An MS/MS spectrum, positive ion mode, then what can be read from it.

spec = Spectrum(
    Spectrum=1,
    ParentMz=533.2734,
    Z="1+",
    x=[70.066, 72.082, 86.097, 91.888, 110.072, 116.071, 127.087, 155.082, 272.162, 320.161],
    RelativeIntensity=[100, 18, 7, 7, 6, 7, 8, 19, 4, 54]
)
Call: Likely formula C25H36N6O7 ([M+H]+, ion C25H37N6O7+). This scan alone may not settle the call. tR 281 s.
Peak assignments: 70.066 = C4H8N+ | 72.082 = C4H10N+ | 86.097 = C5H12N+ | 110.072 = C5H8N3+ | 116.071 = C5H10NO2+ | 127.087 = C6H11N2O+ | 155.082 = C7H11N2O2+ | 272.162 = C12H22N3O4+ | 320.161 = C16H22N3O4+

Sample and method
Species: Bacteroides vulgatus
MS platform: Q Exactive
Extract: methanol-water 1:1
Method: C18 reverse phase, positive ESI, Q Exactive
Time: 0 h
Strain: ATCC 8482
Treatment: chemical mixture added
Study: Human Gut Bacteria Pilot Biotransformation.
